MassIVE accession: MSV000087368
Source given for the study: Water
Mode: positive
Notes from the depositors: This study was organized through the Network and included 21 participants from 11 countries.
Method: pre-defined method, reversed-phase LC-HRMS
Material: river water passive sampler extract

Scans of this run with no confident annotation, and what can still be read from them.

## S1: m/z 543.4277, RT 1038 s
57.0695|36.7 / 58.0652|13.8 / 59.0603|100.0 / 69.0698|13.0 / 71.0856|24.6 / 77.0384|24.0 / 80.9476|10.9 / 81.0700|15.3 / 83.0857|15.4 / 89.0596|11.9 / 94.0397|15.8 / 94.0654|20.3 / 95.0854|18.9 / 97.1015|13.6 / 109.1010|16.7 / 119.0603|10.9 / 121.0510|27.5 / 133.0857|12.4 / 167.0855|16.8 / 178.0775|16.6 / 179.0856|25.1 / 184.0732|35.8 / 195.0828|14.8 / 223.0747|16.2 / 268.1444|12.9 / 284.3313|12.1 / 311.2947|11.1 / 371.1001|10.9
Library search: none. No confident formula. By mass alone: 121.0510 C5H5N4+, 119.0603 C7H7N2+, 109.1010 C8H13+, 97.1015 C7H13+, 95.0854 C7H11+, 94.0654 C6H8N+, 94.0397 C4H4N3+, 89.0596 C4H9O2+, 83.0857 C6H11+, 81.0700 C6H9+, 77.0384 C6H5+, 71.0856 C5H11+, 69.0698 C5H9+, 59.0603 C2H7N2+, 58.0652 C3H8N+, 57.0695 C4H9+.

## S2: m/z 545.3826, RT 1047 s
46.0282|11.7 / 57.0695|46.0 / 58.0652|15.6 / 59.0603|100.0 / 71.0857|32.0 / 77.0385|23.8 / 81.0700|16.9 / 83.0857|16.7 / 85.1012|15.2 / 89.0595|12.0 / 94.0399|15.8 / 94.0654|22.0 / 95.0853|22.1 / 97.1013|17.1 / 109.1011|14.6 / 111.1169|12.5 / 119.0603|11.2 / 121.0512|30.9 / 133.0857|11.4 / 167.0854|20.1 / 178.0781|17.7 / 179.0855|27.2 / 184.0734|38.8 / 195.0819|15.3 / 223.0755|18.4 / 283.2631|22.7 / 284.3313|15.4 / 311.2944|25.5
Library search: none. No confident formula. By mass alone: 121.0512 C5H5N4+, 119.0603 C7H7N2+, 111.1169 C8H15+, 109.1011 C8H13+, 97.1013 C7H13+, 95.0853 C7H11+, 94.0654 C6H8N+, 94.0399 C4H4N3+, 89.0595 C4H9O2+, 85.1012 C6H13+, 83.0857 C6H11+, 81.0700 C6H9+, 77.0385 C6H5+, 71.0857 C5H11+, 59.0603 C2H7N2+, 58.0652 C3H8N+, 57.0695 C4H9+.

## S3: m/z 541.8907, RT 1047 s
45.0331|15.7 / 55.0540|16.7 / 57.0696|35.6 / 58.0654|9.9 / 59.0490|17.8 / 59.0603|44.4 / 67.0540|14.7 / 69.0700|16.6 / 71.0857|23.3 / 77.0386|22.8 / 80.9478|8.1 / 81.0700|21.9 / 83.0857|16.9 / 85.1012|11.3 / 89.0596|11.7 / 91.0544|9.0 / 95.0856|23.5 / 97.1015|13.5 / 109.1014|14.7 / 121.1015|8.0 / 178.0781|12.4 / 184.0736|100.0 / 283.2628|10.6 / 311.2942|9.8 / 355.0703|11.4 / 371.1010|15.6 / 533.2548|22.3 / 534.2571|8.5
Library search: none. No confident formula. By mass alone: 121.1015 C9H13+, 109.1014 C8H13+, 97.1015 C7H13+, 95.0856 C7H11+, 91.0544 C7H7+, 89.0596 C4H9O2+, 85.1012 C6H13+, 83.0857 C6H11+, 81.0700 C6H9+, 77.0386 C6H5+, 71.0857 C5H11+, 69.0700 C5H9+, 67.0540 C5H7+, 59.0603 C2H7N2+, 59.0490 C3H7O+, 58.0654 C3H8N+, 57.0696 C4H9+, 55.0540 C4H7+, 45.0331 C2H5O+.

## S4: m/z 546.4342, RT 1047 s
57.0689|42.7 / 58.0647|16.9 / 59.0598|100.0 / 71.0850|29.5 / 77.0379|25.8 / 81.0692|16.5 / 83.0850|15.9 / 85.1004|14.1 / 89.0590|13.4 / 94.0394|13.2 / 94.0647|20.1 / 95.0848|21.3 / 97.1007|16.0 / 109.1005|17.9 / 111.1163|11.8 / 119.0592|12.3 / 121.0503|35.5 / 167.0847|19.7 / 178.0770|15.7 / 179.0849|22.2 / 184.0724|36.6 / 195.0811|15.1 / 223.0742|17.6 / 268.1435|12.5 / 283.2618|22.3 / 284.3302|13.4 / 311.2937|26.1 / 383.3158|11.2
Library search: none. No confident formula. By mass alone: 94.0647 C6H8N+.

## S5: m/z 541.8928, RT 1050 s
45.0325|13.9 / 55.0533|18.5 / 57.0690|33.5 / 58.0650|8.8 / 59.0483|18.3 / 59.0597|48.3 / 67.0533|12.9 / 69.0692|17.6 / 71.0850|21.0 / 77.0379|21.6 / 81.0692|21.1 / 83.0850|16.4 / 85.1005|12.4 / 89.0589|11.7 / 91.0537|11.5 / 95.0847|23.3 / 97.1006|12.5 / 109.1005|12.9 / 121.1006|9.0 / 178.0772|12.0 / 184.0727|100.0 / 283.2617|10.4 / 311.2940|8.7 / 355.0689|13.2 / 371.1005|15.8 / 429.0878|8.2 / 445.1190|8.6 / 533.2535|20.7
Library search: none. No confident formula. By mass alone: 58.0650 C3H8N+.

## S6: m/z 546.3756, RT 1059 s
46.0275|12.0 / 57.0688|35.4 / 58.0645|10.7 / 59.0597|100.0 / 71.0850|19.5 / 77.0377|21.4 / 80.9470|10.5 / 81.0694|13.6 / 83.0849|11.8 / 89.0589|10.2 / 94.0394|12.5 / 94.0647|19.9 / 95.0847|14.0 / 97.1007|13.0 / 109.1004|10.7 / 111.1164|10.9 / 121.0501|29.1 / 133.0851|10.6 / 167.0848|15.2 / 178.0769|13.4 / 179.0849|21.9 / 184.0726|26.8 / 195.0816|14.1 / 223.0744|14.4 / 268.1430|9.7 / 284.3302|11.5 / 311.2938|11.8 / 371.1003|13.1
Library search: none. No confident formula. By mass alone: 121.0501 C4H9O4+.

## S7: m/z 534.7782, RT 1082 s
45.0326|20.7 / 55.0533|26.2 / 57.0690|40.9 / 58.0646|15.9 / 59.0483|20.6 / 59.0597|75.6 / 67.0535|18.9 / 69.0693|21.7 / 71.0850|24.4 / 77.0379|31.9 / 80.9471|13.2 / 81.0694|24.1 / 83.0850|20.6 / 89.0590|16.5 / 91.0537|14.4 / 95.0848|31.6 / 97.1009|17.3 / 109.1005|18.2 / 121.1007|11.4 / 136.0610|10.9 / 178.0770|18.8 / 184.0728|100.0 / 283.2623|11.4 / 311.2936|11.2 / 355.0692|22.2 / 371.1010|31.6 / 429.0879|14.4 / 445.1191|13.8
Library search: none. No confident formula. By mass alone: 97.1009 C7H13+.

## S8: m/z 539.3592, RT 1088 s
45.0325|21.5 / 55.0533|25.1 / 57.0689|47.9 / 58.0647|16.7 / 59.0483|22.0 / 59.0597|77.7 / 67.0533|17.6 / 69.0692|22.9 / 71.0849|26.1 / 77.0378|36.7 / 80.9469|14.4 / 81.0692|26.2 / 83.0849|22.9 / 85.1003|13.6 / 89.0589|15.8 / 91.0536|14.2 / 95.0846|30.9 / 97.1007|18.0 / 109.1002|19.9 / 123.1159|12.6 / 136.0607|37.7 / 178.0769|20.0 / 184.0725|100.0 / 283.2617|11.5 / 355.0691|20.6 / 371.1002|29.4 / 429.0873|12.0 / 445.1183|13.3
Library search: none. No confident formula.
